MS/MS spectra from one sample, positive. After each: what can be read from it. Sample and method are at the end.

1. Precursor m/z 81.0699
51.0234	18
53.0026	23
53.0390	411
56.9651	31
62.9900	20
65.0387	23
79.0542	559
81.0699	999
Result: The ion is C6H9+. Elutes at 19.9 min.

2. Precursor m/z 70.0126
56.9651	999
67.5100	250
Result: Reads as inorganic or metal-containing ion. A better scan would help confirm this. Elutes at 19.8 min.

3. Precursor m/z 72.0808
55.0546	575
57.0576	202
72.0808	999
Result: C4H10N+; most likely C4H9N as [M+H]+. No structure assigned. Elutes at 19.8 min.
Candidates, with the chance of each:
  Pyrrolidine, C1CCNC1 as [M+H]+ (0.25)
  1-amino-2-methylpropan-2-ol, CC(C)(O)CN as [M+H-H2O]+ (0.05)
  none of these (0.70)
Peak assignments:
  m/z 72.0808 precursor
  m/z 55.0546 C4H7+

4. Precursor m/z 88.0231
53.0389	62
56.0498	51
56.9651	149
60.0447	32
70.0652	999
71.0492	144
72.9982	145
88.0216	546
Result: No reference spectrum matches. Formula: undetermined. Small ions: 56.0498 C3H6N+. Elutes at 19.7 min.

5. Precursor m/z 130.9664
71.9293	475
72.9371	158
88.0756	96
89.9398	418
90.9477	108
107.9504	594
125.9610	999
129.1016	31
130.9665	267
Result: Reads as inorganic or metal-containing ion. Elutes at 19.8 min.

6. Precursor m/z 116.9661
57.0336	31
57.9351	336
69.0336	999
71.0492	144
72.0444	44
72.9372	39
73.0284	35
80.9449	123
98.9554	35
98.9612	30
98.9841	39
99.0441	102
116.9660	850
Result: Reads as inorganic or metal-containing ion. Elutes at 19.8 min.

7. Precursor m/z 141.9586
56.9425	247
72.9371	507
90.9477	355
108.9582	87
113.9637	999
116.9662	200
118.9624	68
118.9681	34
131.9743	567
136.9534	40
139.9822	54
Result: Reads as inorganic or metal-containing ion. Elutes at 19.9 min.

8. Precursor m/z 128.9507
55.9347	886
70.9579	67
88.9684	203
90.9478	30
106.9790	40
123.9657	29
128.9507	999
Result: Reads as inorganic or metal-containing ion. Elutes at 19.9 min.

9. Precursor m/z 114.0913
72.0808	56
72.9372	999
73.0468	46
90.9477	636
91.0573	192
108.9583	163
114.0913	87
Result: Best ion formula, uncertain: C6H12NO+. Much of the strong signal is not assigned to this ion. Elutes at 19.9 min.

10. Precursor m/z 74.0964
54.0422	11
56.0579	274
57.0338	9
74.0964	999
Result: The ion is C4H12N+. Elutes at 19.8 min.

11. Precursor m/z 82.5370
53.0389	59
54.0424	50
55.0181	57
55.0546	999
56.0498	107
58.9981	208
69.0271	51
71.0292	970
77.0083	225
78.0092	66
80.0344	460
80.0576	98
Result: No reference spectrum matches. Formula: undetermined. Elutes at 19.8 min.

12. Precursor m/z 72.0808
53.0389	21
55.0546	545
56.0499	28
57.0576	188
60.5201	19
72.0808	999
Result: C4H10N+; most likely C4H9N as [M+H]+. No structure assigned. Elutes at 19.9 min.
Candidates, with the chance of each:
  Pyrrolidine, C1CCNC1 as [M+H]+ (0.25)
  1-amino-2-methylpropan-2-ol, CC(C)(O)CN as [M+H-H2O]+ (0.05)
  none of these (0.70)
Peak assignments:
  m/z 72.0808 precursor
  m/z 56.0499 C3H6N+
  m/z 55.0546 C4H7+

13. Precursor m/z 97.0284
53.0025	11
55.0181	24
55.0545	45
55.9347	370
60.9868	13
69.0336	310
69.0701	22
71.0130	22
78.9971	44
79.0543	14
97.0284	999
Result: Best ion formula, uncertain: C5H5O2+. Elutes at 19.9 min.

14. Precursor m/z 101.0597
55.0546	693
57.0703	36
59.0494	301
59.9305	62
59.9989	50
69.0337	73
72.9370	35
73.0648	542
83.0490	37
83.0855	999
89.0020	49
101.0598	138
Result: C5H9O2+; most likely C5H8O2 as [M+H]+. No structure assigned. Elutes at 19.9 min.
Candidates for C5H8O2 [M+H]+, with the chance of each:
  Methyl methacrylate, C=C(C)C(=O)OC (0.20)
  Tiglic acid, CC=C(C)C(=O)O (0.05)
  none of these (0.75)
Peak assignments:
  m/z 101.0598 precursor
  m/z 73.0648 C4H9O+
  m/z 69.0337 C4H5O+
  m/z 59.0494 C3H7O+
  m/z 55.0546 C4H7+

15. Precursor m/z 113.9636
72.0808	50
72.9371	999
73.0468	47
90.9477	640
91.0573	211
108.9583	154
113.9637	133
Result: Probably not a sample metabolite as such: iron adduct ion, FeC2H4NO+. Elutes at 19.9 min.

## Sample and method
Source: Homo sapiens
Sample: material: serum; method: LC-MS/MS positive, data-dependent MS2 setting IE0
Project: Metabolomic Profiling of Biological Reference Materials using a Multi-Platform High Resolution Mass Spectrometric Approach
Tags: Metabolomics, Biofluid
Accession: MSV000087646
